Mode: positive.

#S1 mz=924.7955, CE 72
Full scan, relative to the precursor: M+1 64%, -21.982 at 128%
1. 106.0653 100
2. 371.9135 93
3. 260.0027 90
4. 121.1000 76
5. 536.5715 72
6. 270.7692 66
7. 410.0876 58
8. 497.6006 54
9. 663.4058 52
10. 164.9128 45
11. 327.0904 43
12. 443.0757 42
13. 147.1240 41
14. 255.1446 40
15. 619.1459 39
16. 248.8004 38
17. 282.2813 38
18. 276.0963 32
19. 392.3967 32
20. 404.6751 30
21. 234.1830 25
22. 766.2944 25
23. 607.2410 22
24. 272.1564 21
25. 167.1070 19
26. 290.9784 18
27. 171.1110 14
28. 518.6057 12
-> Ion formula probably C57H107NNaO6+. Another ion of the same compound would help confirm this. Observed at 15.3 min.

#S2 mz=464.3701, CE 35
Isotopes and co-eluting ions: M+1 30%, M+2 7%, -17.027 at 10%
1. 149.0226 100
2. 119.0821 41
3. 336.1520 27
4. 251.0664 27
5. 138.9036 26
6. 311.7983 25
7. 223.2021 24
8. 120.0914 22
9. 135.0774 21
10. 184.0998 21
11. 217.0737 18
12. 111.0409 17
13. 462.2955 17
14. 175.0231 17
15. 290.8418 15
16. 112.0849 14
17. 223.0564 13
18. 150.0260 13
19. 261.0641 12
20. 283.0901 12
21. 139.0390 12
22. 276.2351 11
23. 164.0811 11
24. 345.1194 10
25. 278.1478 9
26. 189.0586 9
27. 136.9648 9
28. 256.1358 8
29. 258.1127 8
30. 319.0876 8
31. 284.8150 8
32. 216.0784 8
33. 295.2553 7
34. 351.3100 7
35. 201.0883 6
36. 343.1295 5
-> Ion formula probably C28H50NO4+. A better scan would help confirm this. Much of the strong signal is not assigned to this ion. Observed at 15.2 min.

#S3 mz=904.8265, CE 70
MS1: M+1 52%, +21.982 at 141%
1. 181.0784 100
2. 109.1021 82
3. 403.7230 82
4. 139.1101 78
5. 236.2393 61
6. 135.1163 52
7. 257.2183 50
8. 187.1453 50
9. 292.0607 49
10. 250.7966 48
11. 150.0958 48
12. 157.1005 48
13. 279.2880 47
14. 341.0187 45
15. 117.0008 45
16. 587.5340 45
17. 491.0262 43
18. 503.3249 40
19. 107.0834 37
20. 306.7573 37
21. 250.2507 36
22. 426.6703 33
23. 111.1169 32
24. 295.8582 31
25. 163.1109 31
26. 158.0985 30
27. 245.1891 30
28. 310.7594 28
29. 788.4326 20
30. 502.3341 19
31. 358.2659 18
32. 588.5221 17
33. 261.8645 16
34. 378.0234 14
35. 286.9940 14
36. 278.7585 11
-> Ion formula probably C57H110NO6+. A better scan would help confirm this. Much of the strong signal is not assigned to this ion. Observed at 14.9 min.

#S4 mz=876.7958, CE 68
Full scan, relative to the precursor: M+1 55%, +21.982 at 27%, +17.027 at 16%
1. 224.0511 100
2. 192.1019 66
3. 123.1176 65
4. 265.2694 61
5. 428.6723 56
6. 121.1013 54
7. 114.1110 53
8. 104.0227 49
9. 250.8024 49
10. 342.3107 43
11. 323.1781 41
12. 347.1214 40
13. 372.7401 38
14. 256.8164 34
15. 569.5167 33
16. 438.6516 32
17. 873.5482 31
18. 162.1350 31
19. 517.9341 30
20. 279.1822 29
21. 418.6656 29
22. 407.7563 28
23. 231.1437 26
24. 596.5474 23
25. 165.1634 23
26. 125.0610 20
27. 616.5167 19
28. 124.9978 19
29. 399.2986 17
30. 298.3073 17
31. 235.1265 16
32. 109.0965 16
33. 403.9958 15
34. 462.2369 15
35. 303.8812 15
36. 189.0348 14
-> Ion formula probably C55H106NO6+. A better scan would help confirm this. Much of the strong signal is not assigned to this ion. Observed at 15.2 min.

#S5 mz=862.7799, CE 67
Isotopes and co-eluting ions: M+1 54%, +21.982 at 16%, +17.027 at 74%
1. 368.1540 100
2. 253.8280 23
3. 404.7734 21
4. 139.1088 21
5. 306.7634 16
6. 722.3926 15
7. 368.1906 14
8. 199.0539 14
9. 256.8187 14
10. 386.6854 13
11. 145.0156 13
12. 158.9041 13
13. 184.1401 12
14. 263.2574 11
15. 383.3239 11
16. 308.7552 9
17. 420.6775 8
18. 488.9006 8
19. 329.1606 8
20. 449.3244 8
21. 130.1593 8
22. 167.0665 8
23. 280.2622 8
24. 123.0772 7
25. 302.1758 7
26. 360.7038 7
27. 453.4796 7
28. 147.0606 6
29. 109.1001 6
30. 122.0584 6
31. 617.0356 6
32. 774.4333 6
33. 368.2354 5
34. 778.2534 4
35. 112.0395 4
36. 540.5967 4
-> Ion formula probably C54H104NO6+. Much of the strong signal is not assigned to this ion. Observed at 15.1 min.

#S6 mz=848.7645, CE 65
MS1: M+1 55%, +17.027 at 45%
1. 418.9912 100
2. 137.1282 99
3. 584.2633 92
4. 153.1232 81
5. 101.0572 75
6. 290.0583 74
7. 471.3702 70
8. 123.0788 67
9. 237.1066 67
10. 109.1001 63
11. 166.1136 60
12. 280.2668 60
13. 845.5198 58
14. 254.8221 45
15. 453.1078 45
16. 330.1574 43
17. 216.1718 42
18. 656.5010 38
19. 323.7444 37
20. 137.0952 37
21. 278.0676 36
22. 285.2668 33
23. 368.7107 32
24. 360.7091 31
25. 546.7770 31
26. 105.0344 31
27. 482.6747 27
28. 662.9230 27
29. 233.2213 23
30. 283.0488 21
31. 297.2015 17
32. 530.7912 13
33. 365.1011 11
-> Ion formula probably C53H102NO6+. A better scan would help confirm this. Much of the strong signal is not assigned to this ion. Observed at 15.2 min.

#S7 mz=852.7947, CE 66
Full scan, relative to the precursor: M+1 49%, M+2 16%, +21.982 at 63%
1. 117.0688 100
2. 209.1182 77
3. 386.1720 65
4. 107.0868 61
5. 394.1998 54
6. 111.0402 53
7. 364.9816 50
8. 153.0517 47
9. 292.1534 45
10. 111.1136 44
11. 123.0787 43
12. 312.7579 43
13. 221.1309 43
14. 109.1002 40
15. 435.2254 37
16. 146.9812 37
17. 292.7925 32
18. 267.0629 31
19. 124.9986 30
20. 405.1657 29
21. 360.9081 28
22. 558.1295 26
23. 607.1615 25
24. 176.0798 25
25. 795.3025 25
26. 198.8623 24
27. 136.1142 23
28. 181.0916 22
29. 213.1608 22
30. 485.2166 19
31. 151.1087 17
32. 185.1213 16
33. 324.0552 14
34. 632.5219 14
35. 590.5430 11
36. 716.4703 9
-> Small ions: 117.0688 C9H9+, 109.1002 C8H13+. Observed at 14.8 min.

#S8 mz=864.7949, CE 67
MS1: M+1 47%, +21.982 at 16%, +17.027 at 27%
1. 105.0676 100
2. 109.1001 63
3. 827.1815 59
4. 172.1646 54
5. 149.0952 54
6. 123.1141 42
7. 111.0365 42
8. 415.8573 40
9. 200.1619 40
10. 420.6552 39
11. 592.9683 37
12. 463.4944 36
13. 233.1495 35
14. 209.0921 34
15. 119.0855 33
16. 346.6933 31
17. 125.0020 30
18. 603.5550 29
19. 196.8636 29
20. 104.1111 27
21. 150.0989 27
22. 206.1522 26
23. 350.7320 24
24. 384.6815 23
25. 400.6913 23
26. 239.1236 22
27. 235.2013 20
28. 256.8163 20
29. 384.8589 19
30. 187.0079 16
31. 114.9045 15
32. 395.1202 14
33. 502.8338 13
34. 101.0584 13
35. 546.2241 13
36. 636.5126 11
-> Small ions: 149.0952 C10H13O+, 109.1001 C8H13+. Observed at 15.3 min.

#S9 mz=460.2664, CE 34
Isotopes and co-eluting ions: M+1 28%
1. 119.0845 100 [C9H11+]
2. 135.0788 26 [C9H11O+]
3. 107.0854 6 [C8H11+]
4. 120.0882 5
5. 129.0535 5 [C6H9O3+]
6. 270.0134 4
7. 133.0989 4
8. 208.1722 3
9. 296.8126 3
-> Ion formula probably C26H38NO6+. Observed at 15.0 min.

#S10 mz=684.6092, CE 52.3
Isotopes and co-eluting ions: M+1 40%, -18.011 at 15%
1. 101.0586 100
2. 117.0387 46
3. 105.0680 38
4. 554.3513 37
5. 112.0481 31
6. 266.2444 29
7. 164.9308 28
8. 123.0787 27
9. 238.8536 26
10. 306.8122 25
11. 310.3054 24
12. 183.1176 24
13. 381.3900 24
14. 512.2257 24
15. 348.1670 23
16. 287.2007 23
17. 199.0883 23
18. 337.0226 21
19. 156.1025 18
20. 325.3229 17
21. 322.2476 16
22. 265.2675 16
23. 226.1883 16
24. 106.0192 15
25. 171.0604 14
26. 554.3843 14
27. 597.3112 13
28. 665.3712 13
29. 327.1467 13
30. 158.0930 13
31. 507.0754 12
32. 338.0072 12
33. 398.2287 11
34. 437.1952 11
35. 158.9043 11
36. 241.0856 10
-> Ion formula probably C41H82NO6+. A better scan would help confirm this. Much of the strong signal is not assigned to this ion. Observed at 14.8 min.

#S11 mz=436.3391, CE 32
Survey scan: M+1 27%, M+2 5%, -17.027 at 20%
1. 149.0220 100 [C8H5O3+]
2. 100.0770 6
3. 394.2567 4
4. 135.1176 4
5. 192.8433 4
6. 150.0275 4
7. 343.0006 4
8. 124.9986 4
9. 291.0612 3
10. 164.9288 3
11. 111.1137 3
12. 245.1043 3
-> Ion formula probably C26H46NO4+. Class: Benzene and substituted derivatives. Observed at 14.8 min.

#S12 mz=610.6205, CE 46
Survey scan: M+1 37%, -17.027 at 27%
1. 282.2775 100 [C18H36NO+]
2. 310.3077 87 [C20H40NO+]
3. 281.2925 8 [C18H37N2+]
4. 309.3242 8 [C20H41N2+]
5. 195.0656 5
6. 283.2789 4
7. 175.0695 3
8. 174.0885 3
-> Ion formula probably C38H80N3O2+. Another ion of the same compound would help confirm this. Observed at 15.0 min.

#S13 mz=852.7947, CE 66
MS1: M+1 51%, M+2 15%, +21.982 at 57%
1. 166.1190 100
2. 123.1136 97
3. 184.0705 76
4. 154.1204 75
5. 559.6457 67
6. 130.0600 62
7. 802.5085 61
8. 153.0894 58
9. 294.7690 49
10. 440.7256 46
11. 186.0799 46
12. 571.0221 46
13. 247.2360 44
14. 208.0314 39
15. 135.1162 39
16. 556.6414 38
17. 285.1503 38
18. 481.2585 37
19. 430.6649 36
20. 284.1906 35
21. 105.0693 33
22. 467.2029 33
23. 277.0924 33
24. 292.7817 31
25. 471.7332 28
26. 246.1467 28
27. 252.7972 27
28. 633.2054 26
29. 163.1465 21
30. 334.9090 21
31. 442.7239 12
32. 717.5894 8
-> Small ions: 163.1465 C12H19+, 105.0693 C8H9+. Observed at 15.3 min.

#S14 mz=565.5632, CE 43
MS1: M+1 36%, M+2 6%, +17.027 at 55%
1. 310.3078 100 [C20H40NO+]
2. 282.2772 89 [C18H36NO+]
3. 283.2787 24
4. 311.3094 11
5. 281.2943 10
6. 309.3255 9
7. 308.2957 3
-> Ion formula probably C36H73N2O2+. This spectrum alone may not be enough to confirm it. Observed at 14.8 min.
Chance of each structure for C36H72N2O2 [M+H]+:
N-[2-(hexadecanoylamino)ethyl]octadecanamide, CCCCCCCCCCCCCCCCCC(=O)NCCNC(=O)CCCCCCCCCCCCCCC: 0.11
CCCCCCCCCCCCCCCC(=O)NCCN(CC)C(=O)CCCCCCCCCCCCCCC (in silico): 0.05
not listed: 0.84

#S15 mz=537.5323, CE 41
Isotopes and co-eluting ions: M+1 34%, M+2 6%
1. 282.2776 100 [C18H36NO+]
2. 283.2794 17
3. 281.2925 13 [C18H37N2+]
-> Tentatively N-[2-(hexadecanoylamino)ethyl]hexadecanamide, CCCCCCCCCCCCCCCC(=O)NCCNC(=O)CCCCCCCCCCCCCCC or a related isomer (C34H68N2O2, [M+H]+). Observed at 14.8 min.
Chance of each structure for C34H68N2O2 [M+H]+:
N-[2-(hexadecanoylamino)ethyl]hexadecanamide, CCCCCCCCCCCCCCCC(=O)NCCNC(=O)CCCCCCCCCCCCCCC: 0.67
not listed: 0.33

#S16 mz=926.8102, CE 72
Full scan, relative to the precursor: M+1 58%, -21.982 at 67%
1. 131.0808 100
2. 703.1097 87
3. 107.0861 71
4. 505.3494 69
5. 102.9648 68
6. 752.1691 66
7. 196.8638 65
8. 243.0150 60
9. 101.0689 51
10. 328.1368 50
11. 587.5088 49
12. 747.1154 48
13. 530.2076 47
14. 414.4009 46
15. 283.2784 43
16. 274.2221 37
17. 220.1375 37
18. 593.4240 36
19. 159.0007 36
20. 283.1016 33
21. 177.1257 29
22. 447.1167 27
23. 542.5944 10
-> Ion formula probably C59H108NO6+. A better scan would help confirm this. Much of the strong signal is not assigned to this ion. Observed at 15.2 min.

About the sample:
Sample origin: Homo sapiens
Mass spectrometer: Agilent 6550 QTOF
Method: RPLC positive mode
Material: follicular fluid
Run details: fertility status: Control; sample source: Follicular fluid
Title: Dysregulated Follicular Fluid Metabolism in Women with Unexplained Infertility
